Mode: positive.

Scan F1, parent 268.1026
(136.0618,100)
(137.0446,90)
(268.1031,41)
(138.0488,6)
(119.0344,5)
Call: [M+H]+ of C10H13N5O4, probably Adenosine, Nc1ncnc2c1ncn2C1OC(CO)C(O)C1O. RT = 0.7 min.
Peak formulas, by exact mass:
  m/z 119.0344 C5H3N4+
  m/z 137.0446 C5H5N4O+
  m/z 268.1031 precursor
Possible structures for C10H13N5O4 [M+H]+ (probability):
  Adenosine, Nc1ncnc2c1ncn2C1OC(CO)C(O)C1O 0.80
  not listed 0.20

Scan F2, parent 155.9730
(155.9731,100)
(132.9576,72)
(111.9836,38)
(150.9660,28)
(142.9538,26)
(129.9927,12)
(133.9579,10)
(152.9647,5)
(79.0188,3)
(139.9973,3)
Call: Likely inorganic or metal-containing ion. RT = 0.7 min

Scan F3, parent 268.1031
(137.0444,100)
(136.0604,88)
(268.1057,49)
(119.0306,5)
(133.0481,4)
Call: [M+H]+ of C10H13N5O4, probably Adenosine, Nc1ncnc2c1ncn2C1OC(CO)C(O)C1O. RT = 0.7 min.
Peak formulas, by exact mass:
  m/z 133.0481 C5H9O4+ (*C1OC(CO)C(O)C1O)
  m/z 136.0604 C5H6N5+ protonated adenine
  m/z 137.0444 C5H5N4O+
Possible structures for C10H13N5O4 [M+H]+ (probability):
  Adenosine, Nc1ncnc2c1ncn2C1OC(CO)C(O)C1O 0.79
  not listed 0.21

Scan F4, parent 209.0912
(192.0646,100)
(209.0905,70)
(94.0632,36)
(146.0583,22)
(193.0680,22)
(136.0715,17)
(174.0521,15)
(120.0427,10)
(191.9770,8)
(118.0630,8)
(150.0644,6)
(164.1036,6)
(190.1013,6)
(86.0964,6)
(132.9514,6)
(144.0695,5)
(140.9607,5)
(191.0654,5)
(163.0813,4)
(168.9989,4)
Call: [M+H]+ of C10H12N2O3: Kynurenine, Nc1ccccc1C(=O)CC(N)C(=O)O. This scan alone may not settle the call. RT = 0.8 min.
Peak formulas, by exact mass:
  m/z 120.0427 C7H6NO+ (*C(=O)c1ccccc1N)
  m/z 146.0583 C9H8NO+ loss of CH5NO2
  m/z 192.0646 C10H10NO3+ loss of NH3
  m/z 209.0905 precursor
Possible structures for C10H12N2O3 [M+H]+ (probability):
  Kynurenine, Nc1ccccc1C(=O)CC(N)C(=O)O 0.93
  not listed 0.07

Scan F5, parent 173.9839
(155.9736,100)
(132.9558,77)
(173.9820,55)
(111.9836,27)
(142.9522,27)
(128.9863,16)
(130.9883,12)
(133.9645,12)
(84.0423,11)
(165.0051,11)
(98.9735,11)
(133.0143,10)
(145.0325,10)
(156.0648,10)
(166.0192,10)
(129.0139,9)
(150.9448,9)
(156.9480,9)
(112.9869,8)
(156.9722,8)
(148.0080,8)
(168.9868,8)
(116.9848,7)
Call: Mass differences fit H2O to 155.9736. Formula: undetermined. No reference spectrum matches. RT = 0.8 min

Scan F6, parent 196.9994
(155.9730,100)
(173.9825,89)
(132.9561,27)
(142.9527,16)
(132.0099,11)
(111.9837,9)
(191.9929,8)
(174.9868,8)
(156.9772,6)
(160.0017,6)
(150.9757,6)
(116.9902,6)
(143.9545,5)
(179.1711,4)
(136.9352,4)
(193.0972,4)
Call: Likely inorganic or metal-containing ion. RT = 0.8 min

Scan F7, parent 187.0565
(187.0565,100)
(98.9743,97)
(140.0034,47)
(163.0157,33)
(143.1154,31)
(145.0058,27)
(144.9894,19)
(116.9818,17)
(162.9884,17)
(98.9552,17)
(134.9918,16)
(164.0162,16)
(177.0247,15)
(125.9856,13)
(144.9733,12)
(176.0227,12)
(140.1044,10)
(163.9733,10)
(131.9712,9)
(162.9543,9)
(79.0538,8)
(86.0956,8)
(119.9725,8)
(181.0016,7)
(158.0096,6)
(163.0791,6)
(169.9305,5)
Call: Formula: undetermined. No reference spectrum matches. RT = 0.8 min

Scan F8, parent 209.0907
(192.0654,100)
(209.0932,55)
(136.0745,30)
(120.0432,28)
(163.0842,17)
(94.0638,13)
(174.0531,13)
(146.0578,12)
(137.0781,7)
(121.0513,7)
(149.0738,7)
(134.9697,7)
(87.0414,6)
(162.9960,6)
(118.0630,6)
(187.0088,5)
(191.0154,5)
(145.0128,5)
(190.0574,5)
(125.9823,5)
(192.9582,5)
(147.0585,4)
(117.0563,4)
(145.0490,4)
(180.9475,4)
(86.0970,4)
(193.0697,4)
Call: Mass differences fit H2O + NH3 to 174.0531, CH2O2 to 163.0842. Formula candidates: C10H13N2O3+ 0.91. The first would be C10H12N2O3 as [M+H]+. Assuming C10H13N2O3+: peaks explained: 192.0654 C10H10NO3+, 174.0531 C10H8NO2+, 136.0745 C8H10NO+, 120.0432 C7H6NO+, 94.0638 C6H8N+. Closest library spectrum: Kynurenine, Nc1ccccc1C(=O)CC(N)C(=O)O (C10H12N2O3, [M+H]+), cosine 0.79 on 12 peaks; too weak to name it. RT = 0.8 min

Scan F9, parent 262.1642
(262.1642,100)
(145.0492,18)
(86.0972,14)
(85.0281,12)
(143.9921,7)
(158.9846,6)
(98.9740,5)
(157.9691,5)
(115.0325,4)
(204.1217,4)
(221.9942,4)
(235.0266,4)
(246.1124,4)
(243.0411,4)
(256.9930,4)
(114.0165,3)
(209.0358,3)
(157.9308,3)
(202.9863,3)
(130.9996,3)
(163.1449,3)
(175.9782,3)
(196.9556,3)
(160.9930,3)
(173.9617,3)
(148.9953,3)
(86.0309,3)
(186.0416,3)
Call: Tentative composition C12H24NO5+. RT = 0.8 min

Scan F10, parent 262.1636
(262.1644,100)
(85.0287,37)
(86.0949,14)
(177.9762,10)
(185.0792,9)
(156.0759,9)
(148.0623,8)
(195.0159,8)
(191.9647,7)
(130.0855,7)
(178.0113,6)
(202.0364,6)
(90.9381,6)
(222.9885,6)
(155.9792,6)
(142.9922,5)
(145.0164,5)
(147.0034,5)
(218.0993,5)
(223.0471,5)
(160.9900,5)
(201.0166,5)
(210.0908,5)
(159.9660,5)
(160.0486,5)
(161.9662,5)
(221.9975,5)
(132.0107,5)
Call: Tentative composition C12H24NO5+. This scan alone may not settle the call. RT = 0.8 min

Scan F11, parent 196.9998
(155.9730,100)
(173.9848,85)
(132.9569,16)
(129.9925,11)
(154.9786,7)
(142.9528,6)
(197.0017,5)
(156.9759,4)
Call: Likely inorganic or metal-containing ion. RT = 0.8 min

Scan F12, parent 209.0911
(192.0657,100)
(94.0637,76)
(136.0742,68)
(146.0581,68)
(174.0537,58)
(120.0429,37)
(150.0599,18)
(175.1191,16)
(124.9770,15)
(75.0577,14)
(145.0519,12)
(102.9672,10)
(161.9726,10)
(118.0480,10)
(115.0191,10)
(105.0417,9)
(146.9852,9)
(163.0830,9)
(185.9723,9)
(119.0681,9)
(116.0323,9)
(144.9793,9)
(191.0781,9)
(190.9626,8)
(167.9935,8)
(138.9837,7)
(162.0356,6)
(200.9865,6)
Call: Mass differences fit H2O + NH3 to 174.0537. By mass alone: 94.0637 C6H8N+. Formula: undetermined. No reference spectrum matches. RT = 0.8 min

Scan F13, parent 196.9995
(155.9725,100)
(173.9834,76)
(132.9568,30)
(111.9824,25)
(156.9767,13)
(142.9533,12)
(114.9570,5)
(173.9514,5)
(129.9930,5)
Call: Likely inorganic or metal-containing ion. RT = 0.8 min

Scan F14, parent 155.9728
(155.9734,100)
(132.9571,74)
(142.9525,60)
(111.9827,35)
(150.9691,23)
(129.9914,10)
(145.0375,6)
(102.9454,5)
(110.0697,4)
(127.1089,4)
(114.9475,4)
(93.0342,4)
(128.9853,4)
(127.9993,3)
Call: Likely inorganic or metal-containing ion. RT = 0.8 min

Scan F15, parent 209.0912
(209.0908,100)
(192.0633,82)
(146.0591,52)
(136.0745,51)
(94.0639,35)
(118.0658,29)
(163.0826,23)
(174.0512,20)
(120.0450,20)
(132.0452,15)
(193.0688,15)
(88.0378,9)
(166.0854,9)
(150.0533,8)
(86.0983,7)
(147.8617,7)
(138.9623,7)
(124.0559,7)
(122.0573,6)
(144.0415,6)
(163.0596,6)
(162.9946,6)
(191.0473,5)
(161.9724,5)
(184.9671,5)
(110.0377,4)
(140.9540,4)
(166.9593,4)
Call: [M+H]+ of C10H12N2O3: Kynurenine, Nc1ccccc1C(=O)CC(N)C(=O)O. This scan alone may not settle the call. RT = 0.8 min.
Peak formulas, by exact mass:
  m/z 88.0378 C3H6NO2+
  m/z 94.0639 C6H8N+ (*c1ccccc1N)
  m/z 136.0745 C8H10NO+ (*CC(=O)c1ccccc1N)
  m/z 146.0591 C9H8NO+ loss of CH5NO2
  m/z 150.0533 C8H8NO2+ loss of C2H5NO
  m/z 166.0854 C9H12NO2+ loss of HNCO
  m/z 192.0633 C10H10NO3+ loss of NH3
  m/z 209.0908 precursor
Possible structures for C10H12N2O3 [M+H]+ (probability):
  Kynurenine, Nc1ccccc1C(=O)CC(N)C(=O)O 0.90
  not listed 0.10

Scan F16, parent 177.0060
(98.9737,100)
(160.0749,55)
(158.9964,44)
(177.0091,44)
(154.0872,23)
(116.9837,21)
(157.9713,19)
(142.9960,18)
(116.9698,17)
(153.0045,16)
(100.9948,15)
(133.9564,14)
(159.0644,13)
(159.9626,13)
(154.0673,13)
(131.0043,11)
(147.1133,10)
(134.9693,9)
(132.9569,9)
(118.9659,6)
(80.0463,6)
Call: Mass differences fit C2H4O2 to 116.9837. Formula: undetermined. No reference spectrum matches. RT = 0.9 min

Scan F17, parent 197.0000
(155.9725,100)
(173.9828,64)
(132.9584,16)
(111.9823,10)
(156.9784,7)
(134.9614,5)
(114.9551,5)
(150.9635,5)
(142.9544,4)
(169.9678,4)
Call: Likely inorganic or metal-containing ion. RT = 0.9 min

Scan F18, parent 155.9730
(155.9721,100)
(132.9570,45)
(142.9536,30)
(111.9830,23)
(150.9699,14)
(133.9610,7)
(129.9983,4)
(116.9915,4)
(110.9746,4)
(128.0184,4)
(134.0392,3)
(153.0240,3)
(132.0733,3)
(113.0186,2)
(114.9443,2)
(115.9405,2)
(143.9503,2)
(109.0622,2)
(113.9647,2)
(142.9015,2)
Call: Likely inorganic or metal-containing ion. RT = 0.9 min

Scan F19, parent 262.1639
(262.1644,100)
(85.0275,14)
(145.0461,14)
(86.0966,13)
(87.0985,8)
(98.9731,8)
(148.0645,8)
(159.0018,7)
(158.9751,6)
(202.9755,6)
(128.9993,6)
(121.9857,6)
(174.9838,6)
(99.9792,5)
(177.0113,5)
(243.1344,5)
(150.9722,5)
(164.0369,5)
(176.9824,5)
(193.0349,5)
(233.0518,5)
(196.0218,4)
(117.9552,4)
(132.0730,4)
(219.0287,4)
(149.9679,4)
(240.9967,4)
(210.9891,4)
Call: Tentative composition C12H24NO5+. This scan alone may not settle the call. RT = 0.9 min

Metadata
Organism: Mus musculus
Mass spectrometer: maXis
Dataset: CalTech murine model autism study
